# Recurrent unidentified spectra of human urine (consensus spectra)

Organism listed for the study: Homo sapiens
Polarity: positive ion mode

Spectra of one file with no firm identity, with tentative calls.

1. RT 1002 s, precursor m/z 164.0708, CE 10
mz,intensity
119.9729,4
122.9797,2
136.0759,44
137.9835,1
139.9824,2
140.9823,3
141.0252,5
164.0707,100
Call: Ion formula probably C9H10NO2+. Confidence 0.72.
Peak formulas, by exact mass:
- 164.0707 C9H10NO2+ (precursor)
- 136.0759 C8H10NO+
Ranked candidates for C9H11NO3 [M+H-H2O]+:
- 0.12 Tyrosine, NC(Cc1ccc(O)cc1)C(=O)O
- 0.88 other

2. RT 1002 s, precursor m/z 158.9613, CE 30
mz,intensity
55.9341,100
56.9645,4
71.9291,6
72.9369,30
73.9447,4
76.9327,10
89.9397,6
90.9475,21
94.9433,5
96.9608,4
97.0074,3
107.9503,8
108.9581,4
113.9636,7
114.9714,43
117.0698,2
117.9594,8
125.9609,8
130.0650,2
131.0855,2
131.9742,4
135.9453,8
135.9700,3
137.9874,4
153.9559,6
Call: Reads as inorganic or metal-containing ion. Confidence 0.80.

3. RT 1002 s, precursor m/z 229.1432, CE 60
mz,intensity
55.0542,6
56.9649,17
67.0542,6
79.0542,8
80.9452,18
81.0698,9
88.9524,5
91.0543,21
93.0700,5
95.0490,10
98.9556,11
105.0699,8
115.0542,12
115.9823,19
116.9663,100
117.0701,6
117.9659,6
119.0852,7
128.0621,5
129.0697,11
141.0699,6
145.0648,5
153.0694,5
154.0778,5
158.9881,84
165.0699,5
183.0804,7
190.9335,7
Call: Composition C12H21O4+; not identified further. Possibly formed in the source. Some main peaks are unassigned, so the spectrum may be mixed.

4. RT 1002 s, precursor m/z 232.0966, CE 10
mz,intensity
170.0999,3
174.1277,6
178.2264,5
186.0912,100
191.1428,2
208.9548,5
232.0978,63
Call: Ion formula probably C13H14NO3+. Confidence 0.65.
Peak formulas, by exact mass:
- 232.0978 C13H14NO3+ (precursor)
- 186.0912 C12H12NO+
Ranked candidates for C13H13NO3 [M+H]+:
- 0.15 COc1ccc2[nH]c3c(c2c1)CCC3C(=O)O (in silico)
- 0.85 other

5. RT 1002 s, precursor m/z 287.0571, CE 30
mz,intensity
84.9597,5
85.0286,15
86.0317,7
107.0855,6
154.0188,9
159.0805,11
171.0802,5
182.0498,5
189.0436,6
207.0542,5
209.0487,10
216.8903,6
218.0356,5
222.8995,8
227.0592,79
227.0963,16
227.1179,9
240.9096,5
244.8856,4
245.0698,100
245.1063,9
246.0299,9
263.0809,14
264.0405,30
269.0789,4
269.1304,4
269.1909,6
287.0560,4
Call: Low-mass fragments fit 107.0855 C8H11+, 85.0286 C4H5O2+.

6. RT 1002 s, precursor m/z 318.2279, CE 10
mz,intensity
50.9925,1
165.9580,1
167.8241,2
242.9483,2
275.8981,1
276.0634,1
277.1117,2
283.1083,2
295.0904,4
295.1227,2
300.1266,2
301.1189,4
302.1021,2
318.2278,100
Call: Composition C16H32NO5+; not identified further. This scan alone may not settle the call.

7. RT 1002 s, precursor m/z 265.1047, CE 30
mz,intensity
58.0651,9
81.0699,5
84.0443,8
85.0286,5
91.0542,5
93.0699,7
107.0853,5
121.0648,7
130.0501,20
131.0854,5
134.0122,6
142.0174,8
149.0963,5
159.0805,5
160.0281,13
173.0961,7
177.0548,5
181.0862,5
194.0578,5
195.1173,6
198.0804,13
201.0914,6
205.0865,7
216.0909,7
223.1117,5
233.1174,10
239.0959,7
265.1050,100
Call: Low-mass fragments fit 149.0963 C10H13O+, 130.0501 C5H8NO3+, 121.0648 C8H9O+, 107.0853 C8H11+, 93.0699 C7H9+, 91.0542 C7H7+, 85.0286 C4H5O2+, 84.0443 C4H6NO+, 81.0699 C6H9+, 58.0651 C3H8N+. Commonly read as 91.0542 (benzyl or tropylium), 84.0443 (glutamate or glutamine fragment), though other structures fit.

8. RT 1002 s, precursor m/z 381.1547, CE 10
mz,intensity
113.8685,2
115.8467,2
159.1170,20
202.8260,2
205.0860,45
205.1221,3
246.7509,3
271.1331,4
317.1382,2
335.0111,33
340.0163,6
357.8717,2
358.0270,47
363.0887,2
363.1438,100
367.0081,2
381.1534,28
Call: Composition C19H25O8+; not identified further. This scan alone may not settle the call. Confidence 0.97.
Peak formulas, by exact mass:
- 381.1534 C19H25O8+ (precursor)
- 363.1438 C19H23O7+
- 271.1331 C17H19O3+
- 205.0860 C12H13O3+
- 159.1170 C12H15+

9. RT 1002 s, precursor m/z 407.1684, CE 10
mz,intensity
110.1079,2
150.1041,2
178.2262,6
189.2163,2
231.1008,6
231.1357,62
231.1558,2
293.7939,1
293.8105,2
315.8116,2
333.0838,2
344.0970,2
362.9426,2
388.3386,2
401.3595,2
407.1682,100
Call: C19H28NaO8+; most likely C19H28O8 as [M+Na]+. No structure assigned. This scan alone may not settle the call. Confidence 0.88.
Peak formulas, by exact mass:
- 407.1682 C19H28NaO8+ (precursor)
- 231.1357 C13H20NaO2+

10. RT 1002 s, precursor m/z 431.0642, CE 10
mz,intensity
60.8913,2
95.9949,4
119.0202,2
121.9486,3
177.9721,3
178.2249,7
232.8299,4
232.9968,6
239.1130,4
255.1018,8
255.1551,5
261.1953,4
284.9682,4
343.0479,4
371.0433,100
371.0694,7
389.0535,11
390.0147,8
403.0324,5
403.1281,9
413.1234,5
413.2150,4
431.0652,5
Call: Ranked ion formulas (unconfirmed): C20H16ClN2O7+ (score 0.17, explains 51%). Losses from the precursor: C2H2O to 389.0535, C2H4O2 to 371.0433.

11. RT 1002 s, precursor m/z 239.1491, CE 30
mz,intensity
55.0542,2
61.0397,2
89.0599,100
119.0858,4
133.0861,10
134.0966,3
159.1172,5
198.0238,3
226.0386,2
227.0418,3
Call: Tentatively pentaethylene glycol, OCCOCCOCCOCCOCCO or a related isomer (C10H22O6, [M+H]+). Class: Organooxygen compounds. Confidence 0.57.
Peak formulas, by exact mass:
- 133.0861 C6H13O3+
- 89.0599 C4H9O2+
Ranked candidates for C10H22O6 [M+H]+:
- 0.43 pentaethylene glycol, OCCOCCOCCOCCOCCO
- 0.57 other

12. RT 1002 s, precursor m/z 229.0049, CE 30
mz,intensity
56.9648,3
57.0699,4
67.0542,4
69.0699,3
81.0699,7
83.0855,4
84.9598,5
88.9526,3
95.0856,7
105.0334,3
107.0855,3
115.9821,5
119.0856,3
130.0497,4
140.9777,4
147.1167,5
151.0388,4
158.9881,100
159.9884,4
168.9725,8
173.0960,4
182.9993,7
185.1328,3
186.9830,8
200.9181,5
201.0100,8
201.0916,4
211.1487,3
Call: Ion formula probably C14H6KO+. This ion alone may not settle the call. Some main peaks are unassigned, so the spectrum may be mixed.

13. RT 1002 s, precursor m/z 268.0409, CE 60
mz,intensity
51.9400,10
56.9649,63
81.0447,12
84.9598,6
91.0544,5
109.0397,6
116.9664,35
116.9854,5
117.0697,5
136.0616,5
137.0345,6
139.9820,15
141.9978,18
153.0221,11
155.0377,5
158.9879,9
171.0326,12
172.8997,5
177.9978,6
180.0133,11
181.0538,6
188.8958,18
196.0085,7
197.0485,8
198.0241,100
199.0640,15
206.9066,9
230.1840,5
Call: Unassigned.

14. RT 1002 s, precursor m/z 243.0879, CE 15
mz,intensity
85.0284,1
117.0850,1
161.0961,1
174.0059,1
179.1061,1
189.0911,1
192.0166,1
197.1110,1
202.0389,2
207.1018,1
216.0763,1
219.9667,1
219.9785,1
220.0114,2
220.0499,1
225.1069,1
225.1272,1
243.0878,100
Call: Composition C12H11N4O2+; not identified further. This scan alone may not settle the call.

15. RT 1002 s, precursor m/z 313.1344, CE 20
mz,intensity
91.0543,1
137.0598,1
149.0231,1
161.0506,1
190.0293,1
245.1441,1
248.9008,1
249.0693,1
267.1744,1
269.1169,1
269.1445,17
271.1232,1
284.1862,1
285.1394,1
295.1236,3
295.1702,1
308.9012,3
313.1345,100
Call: Losses from the precursor: H2O to 295.1236, CO2 to 269.1445. Low-mass fragments fit 91.0543 C7H7+.

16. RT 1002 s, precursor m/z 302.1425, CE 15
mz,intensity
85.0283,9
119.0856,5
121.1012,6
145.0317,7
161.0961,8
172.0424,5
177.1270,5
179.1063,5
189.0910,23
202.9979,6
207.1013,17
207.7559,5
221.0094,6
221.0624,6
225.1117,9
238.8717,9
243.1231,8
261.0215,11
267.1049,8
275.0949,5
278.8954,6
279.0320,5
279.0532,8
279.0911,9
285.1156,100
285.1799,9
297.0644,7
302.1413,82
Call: Ion formula probably C14H24NO4S+. Confidence 0.89.
Peak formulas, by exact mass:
- 302.1413 C14H24NO4S+ (precursor)
- 285.1156 C14H21O4S+
- 267.1049 C14H19O3S+
- 225.1117 C12H17O4+
- 207.1013 C12H15O3+
- 189.0910 C12H13O2+
- 179.1063 C11H15O2+
- 177.1270 C12H17O+
- 172.0424 C7H10NO2S+
- 161.0961 C11H13O+
- 145.0317 C6H9O2S+
- 121.1012 C9H13+
- 119.0856 C9H11+
- 85.0283 C4H5O2+

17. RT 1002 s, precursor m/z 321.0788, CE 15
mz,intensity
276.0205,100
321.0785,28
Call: Ion formula probably C16H20BrN2+. The selected precursor is its M+2 isotope peak.

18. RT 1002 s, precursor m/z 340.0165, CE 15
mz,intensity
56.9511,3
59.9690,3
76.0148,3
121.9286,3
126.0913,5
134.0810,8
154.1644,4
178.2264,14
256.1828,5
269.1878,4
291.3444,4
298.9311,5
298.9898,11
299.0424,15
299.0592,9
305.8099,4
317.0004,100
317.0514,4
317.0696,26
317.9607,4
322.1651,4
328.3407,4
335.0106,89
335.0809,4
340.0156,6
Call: Low-mass fragments fit 134.0810 C5H12NO3+, 126.0913 C7H12NO+.

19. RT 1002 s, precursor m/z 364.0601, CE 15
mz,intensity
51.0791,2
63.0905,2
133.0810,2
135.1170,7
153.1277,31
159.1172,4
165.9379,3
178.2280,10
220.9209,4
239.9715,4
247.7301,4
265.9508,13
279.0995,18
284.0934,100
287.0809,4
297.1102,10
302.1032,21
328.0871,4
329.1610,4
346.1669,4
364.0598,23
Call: Losses from the precursor: HPO3 to 284.0934. Low-mass fragments fit 153.1277 C10H17O+, 135.1170 C10H15+.
